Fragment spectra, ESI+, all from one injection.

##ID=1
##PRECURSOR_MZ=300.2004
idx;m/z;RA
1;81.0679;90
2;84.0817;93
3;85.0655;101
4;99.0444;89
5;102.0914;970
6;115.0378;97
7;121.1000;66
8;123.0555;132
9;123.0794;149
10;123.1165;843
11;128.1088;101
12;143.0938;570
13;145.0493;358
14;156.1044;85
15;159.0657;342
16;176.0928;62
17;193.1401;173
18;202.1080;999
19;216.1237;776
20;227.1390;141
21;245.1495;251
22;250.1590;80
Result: Probably not a sample metabolite as such: magnesium adduct ion, MgC12H31NO4Na+. Retention time: 0.2 min.

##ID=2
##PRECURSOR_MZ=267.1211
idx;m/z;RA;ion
1;96.0577;48;
2;97.0611;54;
3;119.0317;65;
4;119.0875;60;
5;123.0828;100;
6;133.0747;51;
7;136.0618;999;C5H6N5+ loss of C5H9NO3
8;137.0633;103;
9;149.0204;44;
10;161.1347;45;
11;168.9813;47;
12;170.1107;47;
13;199.0101;63;
14;209.0798;108;
15;213.9207;47;
Result: Best ion formula, uncertain: C10H15N6O3+. Retention time: 0.4 min.
Structure candidates for C10H14N6O3 [M+H]+, most likely first: 2-(aminomethyl)-5-(6-aminopurin-9-yl)oxolane-3,4-diol, NCC1OC(n2cnc3c(N)ncnc32)C(O)C1O 0.09; 2'-Amino-2'-deoxyadenosine, Nc1ncnc2c1ncn2C1OC(CO)C(O)C1N 0.06; other 0.85

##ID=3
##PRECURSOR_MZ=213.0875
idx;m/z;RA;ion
1;78.0493;68;
2;90.0467;167;C7H6+•
3;91.0542;128;C7H7+ benzyl/tropylium
4;102.0440;90;
5;103.0552;69;C8H7+ loss of CH6N2O4
6;104.0619;140;C8H8+•
7;117.0610;70;
8;118.0426;79;
9;118.0666;364;C8H8N+ loss of CH5NO4
10;119.0728;633;C8H9N+•
11;129.0574;198;
12;130.0663;404;
13;131.0489;251;
14;131.0728;179;
15;132.0564;255;
16;144.0929;67;
17;148.0390;183;C8H6NO2+ loss of CH7NO2
18;148.0649;194;
19;151.0640;125;C8H9NO2+•
20;159.0524;97;
21;165.0660;999;C8H9N2O2+ loss of CH4O2
22;177.0677;128;
Result: [M+H]+ of C9H12N2O4, probably NC(CO)C(O)c1ccc([N+](=O)[O-])cc1. Likely class: Benzene and substituted derivatives. Retention time: 0.5 min.
Structure candidates for C9H12N2O4 [M+H]+, most likely first: NC(CO)C(O)c1ccc([N+](=O)[O-])cc1 0.76; other 0.24

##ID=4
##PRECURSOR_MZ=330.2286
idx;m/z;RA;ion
1;81.0700;112;C6H9+
2;84.0820;179;C5H10N+
3;95.0873;58;
4;101.0240;85;C4H5O3+
5;102.0919;999;C5H12NO+
6;103.0937;62;
7;116.1072;311;C6H14NO+
8;123.1169;347;C9H15+
9;124.1227;38;
10;128.1071;102;C7H14NO+
11;129.0538;71;C6H9O3+
12;142.1236;49;C8H16NO+ loss of C9H16O4
13;149.0598;75;C9H9O2+ loss of C8H23NO3
14;330.2287;251;C17H32NO5+ precursor
Result: Ion C17H32NO5+, likely [M+H]+ of C17H31NO5; structure open. Retention time: 2.6 min.
Structure candidates for C17H31NO5 [M+H]+, most likely first: CCOC(=O)CCC(=O)OC1CC(C)(C)N(CCO)C(C)(C)C1 (in silico) 0.19; other 0.81

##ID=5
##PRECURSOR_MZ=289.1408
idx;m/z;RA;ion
1;93.0702;71;C7H9+ loss of C8H13NaO4
2;109.0633;65;C5H10NaO+ loss of C10H12O3
3;111.0789;52;C5H12NaO+ loss of C10H10O3
4;113.0602;115;C6H9O2+ loss of C9H13NaO2
5;121.0638;999;C6H10NaO+ loss of C9H12O3
6;121.1001;103;
7;122.0694;58;
8;125.0956;52;C8H13O+ loss of C7H9NaO3
9;133.0636;85;C7H10NaO+ loss of C8H12O3
10;137.0636;50;
11;137.0989;72;
12;139.1115;74;C9H15O+ loss of C6H7NaO3
13;147.1153;65;
14;157.0179;65;
15;161.0618;96;
16;167.1056;66;C8H16NaO2+ loss of C7H6O2
17;171.0789;105;C10H12NaO+ loss of C5H10O3
18;179.1050;56;C9H16NaO2+ loss of C6H6O2
19;181.1238;54;C11H17O2+ loss of C4H5NaO2
20;183.0964;51;
21;185.0957;49;C13H13O+ loss of C2H9NaO3
22;198.0887;49;
Result: Best ion formula, uncertain: C15H22NaO4+. Retention time: 3.0 min.

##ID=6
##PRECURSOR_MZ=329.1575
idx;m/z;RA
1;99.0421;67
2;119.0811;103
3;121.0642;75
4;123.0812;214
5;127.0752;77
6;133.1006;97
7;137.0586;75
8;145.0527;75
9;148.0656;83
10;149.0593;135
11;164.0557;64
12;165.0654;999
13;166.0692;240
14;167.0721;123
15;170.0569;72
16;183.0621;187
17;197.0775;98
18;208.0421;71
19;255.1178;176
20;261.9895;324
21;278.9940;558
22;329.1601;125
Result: Small ions: 119.0811 C4H11N2O2+. Retention time: 3.1 min.

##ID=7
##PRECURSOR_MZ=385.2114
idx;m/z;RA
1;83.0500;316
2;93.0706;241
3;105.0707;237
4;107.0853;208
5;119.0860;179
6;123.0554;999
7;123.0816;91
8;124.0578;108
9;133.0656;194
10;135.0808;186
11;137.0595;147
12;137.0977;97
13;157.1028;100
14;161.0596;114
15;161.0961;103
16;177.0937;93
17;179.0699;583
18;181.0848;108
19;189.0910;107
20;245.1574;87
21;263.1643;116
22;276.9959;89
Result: Small ions: 119.0860 C9H11+, 107.0853 C8H11+, 105.0707 C8H9+, 93.0706 C7H9+, 83.0500 C5H7O+. Retention time: 3.1 min.

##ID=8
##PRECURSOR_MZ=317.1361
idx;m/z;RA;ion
1;81.0713;101;C6H9+
2;95.0842;73;
3;97.0662;70;C6H9O+
4;105.0362;97;
5;109.0639;99;C7H9O+
6;122.0710;80;
7;123.0807;79;
8;130.0611;64;
9;133.1031;81;
10;145.0498;77;C6H9O4+ loss of C10H13NaO
11;149.0589;341;C9H9O2+ loss of C7H13NaO3
12;150.0604;110;
13;151.0757;103;C9H11O2+ loss of C7H11NaO3
14;151.1125;64;C10H15O+ loss of C6H7NaO4
15;158.0617;109;
16;161.0963;81;C11H13O+ loss of C5H9NaO4
17;179.1056;86;
18;187.0717;78;
19;227.0825;69;
20;230.0565;190;C11H11NaO4+•
21;255.0889;89;
22;317.1361;999;C16H22NaO5+ precursor
Result: Ion C16H22NaO5+, likely [M+Na]+ of C16H22O5; structure open. This ion alone may not settle the call. Retention time: 3.2 min.

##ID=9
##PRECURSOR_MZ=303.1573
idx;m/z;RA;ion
1;91.0542;30;C7H7+
2;95.0841;30;
3;97.0647;107;C6H9O+
4;101.0614;32;
5;105.0718;31;
6;107.0844;41;
7;109.0658;71;C7H9O+ loss of C9H15NaO3
8;119.0856;35;C9H11+ loss of C7H13NaO4
9;121.0652;80;C8H9O+ loss of C8H15NaO3
10;123.0805;76;
11;124.0790;27;
12;125.0575;43;C5H10NaO2+ loss of C11H14O2
13;133.0653;53;C9H9O+ loss of C7H15NaO3
14;135.0887;44;
15;137.0996;58;
16;147.0790;64;C8H12NaO+ loss of C8H12O3
17;165.0894;30;C8H14NaO2+ loss of C8H10O2
18;169.0858;34;C9H13O3+ loss of C7H11NaO
19;237.0334;36;
20;265.0233;56;
21;301.0461;31;
22;303.1585;999;C16H24NaO4+ precursor
Result: Best ion formula, uncertain: C16H24NaO4+. A better scan would help confirm this. Retention time: 3.2 min.

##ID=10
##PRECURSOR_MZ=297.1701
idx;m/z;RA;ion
1;83.0493;144;C5H7O+
2;91.0537;100;C7H7+
3;109.0295;67;C6H5O2+ loss of C10H20O3
4;119.0493;361;C8H7O+ loss of C8H18O4
5;119.0856;63;C9H11+ loss of C7H14O5
6;123.0825;85;
7;125.0224;95;C6H5O3+ loss of C10H20O2
8;135.0816;67;C9H11O+ loss of C7H14O4
9;137.0235;57;C7H5O3+ loss of C9H20O2
10;140.0821;228;
11;145.1015;56;C11H13+ loss of C5H12O5
12;147.0444;999;C9H7O2+ loss of C7H18O3
13;149.0933;74;
14;151.0757;188;C9H11O2+ loss of C7H14O3
15;155.0327;58;
16;165.0893;79;
17;175.0750;82;
18;177.0912;61;C11H13O2+ loss of C5H12O3
19;181.0853;141;C10H13O3+ loss of C6H12O2
20;195.0677;78;
21;210.0882;158;C11H14O4+•
22;228.0994;193;C11H16O5+•
Result: Best ion formula, uncertain: C16H25O5+. Retention time: 3.3 min.

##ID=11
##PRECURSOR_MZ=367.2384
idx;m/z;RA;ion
1;165.0656;66;C8H9N2O2+
2;167.0806;140;C8H11N2O2+
3;176.1067;130;C11H14NO+ loss of C12H17NO
4;179.1546;49;C11H19N2+ loss of C12H12O2
5;195.1003;47;
6;206.0970;50;C15H12N+ loss of C8H19NO2
7;207.1047;70;C15H13N+•
8;235.1434;145;C13H19N2O2+ loss of C10H12
9;236.1427;82;C17H18N+ loss of C6H13NO2
10;238.1462;143;C16H18N2+•
11;239.1541;63;C16H19N2+ loss of C7H12O2
12;250.1572;62;
13;261.1503;70;C19H19N+•
14;264.1726;61;
15;276.1744;165;C20H22N+ loss of C3H9NO2
16;280.1090;83;
17;292.1930;74;C20H24N2+•
18;307.2170;135;C21H27N2+ (piece *C1C(C)CN(C)C2Cc3c(C(C)(C)C=C)[nH]c4cccc(c34)C12)
19;308.2188;49;
20;310.1899;43;
21;321.1598;136;
22;367.2393;999;C23H31N2O2+ precursor
Result: [M+H]+ of C23H30N2O2, probably Fumigaclavine C, C=CC(C)(C)c1[nH]c2cccc3c2c1CC1C3C(OC(C)=O)C(C)CN1C. Likely class: Ergoline and derivatives. Retention time: 3.5 min.
Structure candidates for C23H30N2O2 [M+H]+, most likely first: Fumigaclavine C, C=CC(C)(C)c1[nH]c2cccc3c2c1CC1C3C(OC(C)=O)C(C)CN1C 0.86; other 0.14

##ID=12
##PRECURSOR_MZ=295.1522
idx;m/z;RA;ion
1;109.0656;48;C7H9O+ loss of C9H14O4
2;121.0672;44;
3;121.0998;50;
4;123.0810;138;
5;133.0697;58;
6;137.0949;70;
7;145.0654;356;C10H9O+ loss of C6H14O4
8;175.0755;999;C11H11O2+ loss of C5H12O3
9;176.0789;87;
10;179.1040;73;
11;189.0519;47;
12;189.0904;44;C12H13O2+ loss of C4H10O3
13;191.0670;52;
14;203.1040;115;
15;205.0807;51;
16;219.0666;246;
17;220.0656;49;
18;223.0745;208;
19;233.0767;51;
20;237.1059;70;
21;247.0957;67;C14H15O4+ loss of C2H8O
22;295.1529;70;C16H23O5+ precursor
Result: Best ion formula, uncertain: C16H23O5+. Retention time: 3.5 min.

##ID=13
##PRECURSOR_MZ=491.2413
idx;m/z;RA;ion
1;83.0514;83;
2;97.0661;171;C6H9O+
3;109.0671;73;
4;111.0795;85;
5;123.0409;93;
6;123.0791;101;
7;127.0399;77;C6H7O3+
8;127.0768;76;C7H11O2+
9;131.0692;68;
10;131.0857;67;C10H11+
11;137.0554;89;
12;137.0969;109;C9H13O+
13;149.0967;82;C10H13O+
14;157.0173;67;
15;163.1121;94;C11H15O+
16;170.0866;68;
17;235.1342;144;C14H19O3+
18;251.1283;109;C14H19O4+
19;257.1151;999;C14H18NaO3+
20;258.1179;145;
21;275.1346;89;
22;489.2840;72;
Result: Ion C28H36NaO6+, likely [2M+Na]+ of C14H18O3; structure open. This ion alone may not settle the call. Retention time: 4.6 min.

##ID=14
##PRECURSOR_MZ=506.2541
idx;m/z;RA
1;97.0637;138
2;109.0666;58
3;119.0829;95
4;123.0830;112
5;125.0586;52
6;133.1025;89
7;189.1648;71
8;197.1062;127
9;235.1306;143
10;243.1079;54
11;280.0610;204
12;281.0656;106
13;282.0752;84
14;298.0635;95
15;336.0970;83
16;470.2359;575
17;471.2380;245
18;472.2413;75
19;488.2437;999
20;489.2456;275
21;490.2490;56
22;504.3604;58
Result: Neutral losses: H2O to 488.2437, 2 H2O to 470.2359. Small ions: 133.1025 C10H13+. Retention time: 4.6 min.

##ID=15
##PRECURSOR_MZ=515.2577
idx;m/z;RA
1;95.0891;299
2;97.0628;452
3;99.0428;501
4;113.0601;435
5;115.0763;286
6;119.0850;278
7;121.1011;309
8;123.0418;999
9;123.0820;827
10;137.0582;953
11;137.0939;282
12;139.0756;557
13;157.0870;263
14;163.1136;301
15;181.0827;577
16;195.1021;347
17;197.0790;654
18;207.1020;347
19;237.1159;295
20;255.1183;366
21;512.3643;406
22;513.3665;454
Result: Small ions: 121.1011 C9H13+, 115.0763 C6H11O2+. Retention time: 4.7 min.

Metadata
Acquired on: impact HD
Preparation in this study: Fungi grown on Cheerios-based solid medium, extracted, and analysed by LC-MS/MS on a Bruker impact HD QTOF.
Run type: medium control
Material: fungal culture extract
Medium: Cheerios-based medium
Title: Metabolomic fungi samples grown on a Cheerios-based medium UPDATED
Keywords: Metabolomic, fungi, Microbes, Cheerios
